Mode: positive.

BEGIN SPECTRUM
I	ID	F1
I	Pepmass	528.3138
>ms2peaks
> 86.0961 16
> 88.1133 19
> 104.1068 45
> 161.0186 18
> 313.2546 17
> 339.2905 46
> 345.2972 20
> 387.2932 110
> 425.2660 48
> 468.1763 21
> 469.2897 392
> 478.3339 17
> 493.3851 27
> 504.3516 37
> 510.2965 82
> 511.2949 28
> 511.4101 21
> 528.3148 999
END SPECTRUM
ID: Neutral losses: C2H8NO4P to 387.2932. Small ions: 104.1068 C5H14NO+. No formula scored well. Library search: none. RT = 99 s

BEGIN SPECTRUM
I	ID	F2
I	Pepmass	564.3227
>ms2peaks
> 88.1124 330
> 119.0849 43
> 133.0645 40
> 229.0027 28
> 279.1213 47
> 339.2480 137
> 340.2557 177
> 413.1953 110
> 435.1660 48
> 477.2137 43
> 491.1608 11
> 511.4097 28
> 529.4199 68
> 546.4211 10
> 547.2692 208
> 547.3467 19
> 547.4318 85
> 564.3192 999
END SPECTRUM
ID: Small ions: 119.0849 C9H11+, 88.1124 C5H14N+. No formula scored well. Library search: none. RT = 100 s

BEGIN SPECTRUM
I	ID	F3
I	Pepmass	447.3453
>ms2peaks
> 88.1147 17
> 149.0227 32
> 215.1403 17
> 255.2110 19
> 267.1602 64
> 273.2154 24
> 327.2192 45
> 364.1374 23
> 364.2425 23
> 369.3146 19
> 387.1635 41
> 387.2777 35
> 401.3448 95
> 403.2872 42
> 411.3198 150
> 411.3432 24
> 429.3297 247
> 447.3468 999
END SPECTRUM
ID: Tentative composition C28H47O4+. RT = 101 s

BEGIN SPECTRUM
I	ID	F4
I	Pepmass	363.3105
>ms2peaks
> 89.0596 261
> 133.0862 245
> 149.0186 111
> 177.1061 23
> 195.1221 999 C8H19O5+ (C12H24 lost)
> 208.1575 33
> 220.1012 51
> 242.9851 89
> 251.0460 90
> 257.1338 36
> 262.1530 37
> 281.1794 143
> 303.2110 59
> 303.2250 89
> 328.2512 41
> 346.2008 85
> 363.3119 689 precursor
END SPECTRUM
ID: Ion C20H43O5+, likely [M+H]+ of C20H42O5; structure open. This scan alone may not settle the call. RT = 104 s.
Structure candidates for C20H42O5 [M+H]+, most likely first: 3,6,9,12-Tetraoxatetracosan-1-ol, CCCCCCCCCCCCOCCOCCOCCOCCO: 27%; something else: 73%

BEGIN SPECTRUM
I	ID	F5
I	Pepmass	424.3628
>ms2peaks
> 89.0608 164
> 133.0859 280
> 151.0967 33
> 177.1109 82
> 195.1219 39
> 239.1489 999 C10H23O6+ (C12H27N lost)
> 407.2555 27
> 407.3365 540 C22H47O6+ (NH3 lost)
> 424.3631 808 precursor
END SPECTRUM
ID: [M+NH4]+ of C22H46O6; probably Laureth-5, CCCCCCCCCCCCOCCOCCOCCOCCOCCO or a near isomer. RT = 104 s.
Structure candidates for C22H46O6 [M+NH4]+, most likely first: Laureth-5, CCCCCCCCCCCCOCCOCCOCCOCCOCCO: 78%; CCCCCCCCCCC(C)OCCOCCOCCOCCOCCO: 4%; something else: 18%

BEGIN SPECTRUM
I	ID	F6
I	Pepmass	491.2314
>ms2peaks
> 117.0101 36
> 147.0222 42
> 165.0315 111 C5H10O4P+
> 183.0411 188
> 229.0025 460 C5H11O6P2+
> 379.1092 108 C15H25O7P2+ (C8H16 lost)
> 417.1561 24
> 435.1712 999 C19H33O7P2+ (C4H8 lost)
> 491.2347 364 precursor
END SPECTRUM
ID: Tentative composition C23H41O7P2+. Likely class: Benzene and substituted derivatives. RT = 104 s

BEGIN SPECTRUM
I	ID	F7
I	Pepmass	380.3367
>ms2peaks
> 89.0605 165
> 133.0860 196
> 151.0961 36
> 177.1116 53
> 195.1230 999 C8H19O5+ (C12H27N lost)
> 251.0479 24
> 320.1971 92
> 363.3115 740 C20H43O5+ (NH3 lost)
> 380.3375 485 precursor
END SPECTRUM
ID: [M+NH4]+ of C20H42O5; probably 3,6,9,12-Tetraoxatetracosan-1-ol, CCCCCCCCCCCCOCCOCCOCCOCCO or a near isomer. RT = 106 s.
Structure candidates for C20H42O5 [M+NH4]+, most likely first: 3,6,9,12-Tetraoxatetracosan-1-ol, CCCCCCCCCCCCOCCOCCOCCOCCO: 79%; 2-[2-[2-[2-(3-methylundecoxy)ethoxy]ethoxy]ethoxy]ethanol, CCCCCCCCC(C)CCOCCOCCOCCOCCO: 4%; something else: 17%

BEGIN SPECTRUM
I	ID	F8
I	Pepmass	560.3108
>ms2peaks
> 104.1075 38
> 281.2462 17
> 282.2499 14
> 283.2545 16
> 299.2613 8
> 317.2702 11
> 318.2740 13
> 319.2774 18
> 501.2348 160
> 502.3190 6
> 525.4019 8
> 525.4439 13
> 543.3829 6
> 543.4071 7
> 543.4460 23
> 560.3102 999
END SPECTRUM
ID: The ion is C26H52KNO7P+. RT = 108 s

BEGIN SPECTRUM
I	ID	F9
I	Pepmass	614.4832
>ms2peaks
> 89.0612 40
> 133.0865 105 C6H13O3+
> 177.1123 67 C8H17O4+
> 221.1386 24 C10H21O5+
> 265.1647 11
> 309.1913 10
> 327.2018 17 C14H31O8+
> 371.2289 23 C16H35O9+
> 415.2548 415 C18H39O10+ (C13H29N lost)
> 579.4854 10
> 597.4575 59 C31H65O10+ (NH3 lost)
> 612.5230 10
> 614.4824 999 precursor
END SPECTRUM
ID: Ion C31H68NO10+, likely [M+NH4]+ of C31H64O10; structure open. RT = 108 s.
Structure candidates for C31H64O10 [M+NH4]+, most likely first: CCCCCCCCCCCCCOCCOCCOCCOCCOCCOCCOCCOCCOCCO: 5%; CCCCCCCC(CCCCC)OCCOCCOCCOCCOCCOCCOCCOCCOCCO: 5%; CCCCCCCCCCCC(C)OCCOCCOCCOCCOCCOCCOCCOCCOCCO (in silico): 3%; something else: 87%

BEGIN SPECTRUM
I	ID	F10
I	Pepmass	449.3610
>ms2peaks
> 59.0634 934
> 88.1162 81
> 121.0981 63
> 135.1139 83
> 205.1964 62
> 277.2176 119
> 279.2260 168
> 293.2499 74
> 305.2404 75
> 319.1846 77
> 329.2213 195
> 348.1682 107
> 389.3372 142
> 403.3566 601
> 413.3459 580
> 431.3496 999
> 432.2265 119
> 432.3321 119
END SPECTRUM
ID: Neutral losses: H2O to 431.3496, CH2O2 to 403.3566. No formula scored well. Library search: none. RT = 109 s

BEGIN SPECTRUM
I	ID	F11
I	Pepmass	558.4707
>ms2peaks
> 127.1108 60
> 189.1638 112 C14H21+
> 207.1734 108 C14H23O+
> 225.1864 110 C14H25O2+
> 245.2266 125 C18H29+
> 261.2068 93 C14H29O4+
> 263.2371 204 C18H31O+
> 281.2478 999 C18H33O2+
> 299.2581 298 C18H35O3+
> 317.2696 726 C18H37O4+
> 413.1949 34
> 417.2966 33
> 487.4130 41 C32H55O3+ (H9NO3 lost)
> 505.4259 224 C32H57O4+ (2 H2O + NH3 lost)
> 523.4351 410 C32H59O5+ (H2O + NH3 lost)
> 541.3211 36
> 541.4451 393 C32H61O6+ (NH3 lost)
> 558.4722 527 precursor
END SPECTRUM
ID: Tentative composition C32H64NO6+. RT = 110 s

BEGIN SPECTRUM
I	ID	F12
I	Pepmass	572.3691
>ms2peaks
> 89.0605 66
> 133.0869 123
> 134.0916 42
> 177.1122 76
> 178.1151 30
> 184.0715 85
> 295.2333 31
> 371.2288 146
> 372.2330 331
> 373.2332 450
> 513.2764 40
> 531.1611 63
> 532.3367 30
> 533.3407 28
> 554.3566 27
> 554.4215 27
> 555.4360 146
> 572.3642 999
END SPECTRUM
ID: Tentative composition C30H55NO7P+. This scan alone may not settle the call. RT = 111 s

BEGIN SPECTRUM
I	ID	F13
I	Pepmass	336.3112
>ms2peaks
> 89.0608 226
> 107.0709 24
> 133.0860 99
> 151.0958 999 C6H15O4+ (C12H27N lost)
> 169.1592 106 C11H21O+ (C7H21NO3 lost)
> 319.2248 36
> 319.2850 539 C18H39O4+ (NH3 lost)
> 336.3118 444 precursor
END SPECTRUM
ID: [M+NH4]+ of C18H38O4; probably Triethylene Glycol Monododecyl Ether, CCCCCCCCCCCCOCCOCCOCCO or a near isomer. RT = 112 s.
Structure candidates for C18H38O4 [M+NH4]+, most likely first: Triethylene Glycol Monododecyl Ether, CCCCCCCCCCCCOCCOCCOCCO: 80%; 2-[2-[2-(10-methylundecoxy)ethoxy]ethoxy]ethanol, CC(C)CCCCCCCCCOCCOCCOCCO: 3%; something else: 17%

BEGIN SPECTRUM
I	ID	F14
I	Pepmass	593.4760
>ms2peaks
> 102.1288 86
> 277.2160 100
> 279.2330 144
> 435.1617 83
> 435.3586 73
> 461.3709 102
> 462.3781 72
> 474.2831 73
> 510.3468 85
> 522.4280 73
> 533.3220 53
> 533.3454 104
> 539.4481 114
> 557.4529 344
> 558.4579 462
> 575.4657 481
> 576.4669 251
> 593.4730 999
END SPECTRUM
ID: Tentative composition C36H65O6+. This scan alone may not settle the call. RT = 115 s

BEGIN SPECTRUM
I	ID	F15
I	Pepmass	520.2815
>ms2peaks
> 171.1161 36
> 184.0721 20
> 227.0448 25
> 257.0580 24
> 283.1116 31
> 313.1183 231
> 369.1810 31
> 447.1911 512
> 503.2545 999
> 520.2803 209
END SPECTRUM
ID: Neutral losses: NH3 to 503.2545. Formula candidates: C30H38N3O5+, score 0.36; C25H43N3NaO5S+, score 0.12. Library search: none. RT = 117 s

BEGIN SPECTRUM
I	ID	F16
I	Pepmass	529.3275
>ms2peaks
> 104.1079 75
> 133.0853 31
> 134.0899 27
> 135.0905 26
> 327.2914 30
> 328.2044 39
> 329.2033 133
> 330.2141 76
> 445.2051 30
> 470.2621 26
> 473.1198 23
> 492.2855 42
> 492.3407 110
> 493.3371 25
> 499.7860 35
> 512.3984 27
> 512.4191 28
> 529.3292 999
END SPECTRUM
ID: Small ions: 104.1079 C5H14NO+. No formula scored well. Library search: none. RT = 117 s

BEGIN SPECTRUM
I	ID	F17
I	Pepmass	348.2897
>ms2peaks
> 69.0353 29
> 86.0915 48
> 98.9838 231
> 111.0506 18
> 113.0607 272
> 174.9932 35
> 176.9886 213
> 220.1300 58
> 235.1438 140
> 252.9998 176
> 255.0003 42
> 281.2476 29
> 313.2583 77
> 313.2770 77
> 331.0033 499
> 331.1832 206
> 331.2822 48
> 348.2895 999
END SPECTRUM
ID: Tentative composition C22H38NO2+. This scan alone may not settle the call. RT = 119 s

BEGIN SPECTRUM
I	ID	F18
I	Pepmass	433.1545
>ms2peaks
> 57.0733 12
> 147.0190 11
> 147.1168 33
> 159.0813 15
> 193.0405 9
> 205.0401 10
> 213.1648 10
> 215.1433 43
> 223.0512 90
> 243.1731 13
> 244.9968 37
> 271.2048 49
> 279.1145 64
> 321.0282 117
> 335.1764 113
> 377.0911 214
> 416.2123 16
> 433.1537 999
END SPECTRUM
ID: Neutral losses: C4H8 to 377.0911, H3PO4 to 335.1764. Small ions: 147.1168 C11H15+. No formula scored well. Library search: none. RT = 119 s

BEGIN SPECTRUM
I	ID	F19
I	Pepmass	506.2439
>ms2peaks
> 147.0200 74 C5H8O3P+
> 223.0518 38
> 271.2046 38
> 279.1137 49
> 321.0280 315 C11H15O7P2+ (C12H27N lost)
> 335.1761 106
> 377.0911 867 C15H23O7P2+ (C8H19N lost)
> 433.1539 999 C19H31O7P2+ (C4H11N lost)
> 489.2168 808 C23H39O7P2+ (NH3 lost)
> 506.2426 248 precursor
END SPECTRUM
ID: Ion C23H42NO7P2+, likely [M+NH4]+ of C23H38O7P2; structure open. RT = 120 s.
Structure candidates for C23H38O7P2 [M+NH4]+, most likely first: CC(C)(C)c1cc(C(C)(C)C)c(OP2OCC3(CO2)COP(=O)(O)OC3)c(C(C)(C)C)c1 (in silico): 18%; something else: 82%

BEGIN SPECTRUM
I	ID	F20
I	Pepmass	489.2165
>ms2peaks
> 147.0204 95 C5H8O3P+
> 175.0146 28
> 241.0629 32
> 244.9962 28
> 321.0298 314 C11H15O7P2+ (C12H24 lost)
> 335.1758 29
> 377.0919 803 C15H23O7P2+ (C8H16 lost)
> 433.1548 999 C19H31O7P2+ (C4H8 lost)
> 489.2144 656 precursor
END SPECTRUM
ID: Tentative composition C23H39O7P2+. Another ion of the same compound would help confirm this. RT = 122 s

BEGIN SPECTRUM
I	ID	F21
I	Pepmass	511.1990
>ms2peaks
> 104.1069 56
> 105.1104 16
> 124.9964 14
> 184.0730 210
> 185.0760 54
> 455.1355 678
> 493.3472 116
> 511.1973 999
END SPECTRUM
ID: Neutral losses: C4H8 to 455.1355. Small ions: 104.1069 C5H14NO+. No formula scored well. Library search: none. RT = 122 s

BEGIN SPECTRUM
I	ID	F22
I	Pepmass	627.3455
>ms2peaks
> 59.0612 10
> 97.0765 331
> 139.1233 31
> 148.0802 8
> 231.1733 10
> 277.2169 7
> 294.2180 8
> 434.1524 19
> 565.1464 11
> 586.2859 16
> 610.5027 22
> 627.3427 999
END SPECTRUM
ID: Small ions: 139.1233 C8H15N2+, 97.0765 C5H9N2+. No formula scored well. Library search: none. RT = 123 s

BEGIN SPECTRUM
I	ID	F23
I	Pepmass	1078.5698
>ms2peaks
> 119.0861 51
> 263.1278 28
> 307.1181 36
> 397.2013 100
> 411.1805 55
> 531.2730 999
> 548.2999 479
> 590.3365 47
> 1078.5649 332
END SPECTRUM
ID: Tentative composition C66H80NO12+. Another ion of the same compound would help confirm this. Some main peaks are unassigned, so the spectrum may be mixed. RT = 124 s

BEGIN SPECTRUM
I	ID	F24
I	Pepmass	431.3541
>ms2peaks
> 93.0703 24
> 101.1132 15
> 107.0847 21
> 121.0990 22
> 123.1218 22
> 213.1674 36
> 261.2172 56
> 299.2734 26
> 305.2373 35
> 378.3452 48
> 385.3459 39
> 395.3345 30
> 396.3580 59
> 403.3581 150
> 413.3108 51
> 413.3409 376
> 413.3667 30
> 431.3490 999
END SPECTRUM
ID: Neutral losses: CO to 403.3581. Formula candidates: C28H47O3+, score 0.75. If right, neutral C28H46O3, [M+H]+. If C28H47O3+: fragment formulas: 413.3409 C28H45O2+, 403.3581 C27H47O2+, 385.3459 C27H45O+, 299.2734 C22H35+, 107.0847 C8H11+, 93.0703 C7H9+. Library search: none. RT = 124 s

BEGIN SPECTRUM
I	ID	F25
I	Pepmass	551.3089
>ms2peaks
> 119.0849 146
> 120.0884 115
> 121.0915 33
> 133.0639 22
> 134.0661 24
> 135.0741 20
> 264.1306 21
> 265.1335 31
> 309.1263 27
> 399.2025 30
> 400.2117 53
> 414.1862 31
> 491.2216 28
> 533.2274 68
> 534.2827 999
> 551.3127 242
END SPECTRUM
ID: Neutral losses: NH3 to 534.2827. Small ions: 119.0849 C9H11+. No formula scored well. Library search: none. RT = 125 s

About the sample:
Sample origin: Homo sapiens
Method: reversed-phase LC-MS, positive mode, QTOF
Treatment: peak exercise
Clinical group: scleroderma with PAH
Material: plasma
Project: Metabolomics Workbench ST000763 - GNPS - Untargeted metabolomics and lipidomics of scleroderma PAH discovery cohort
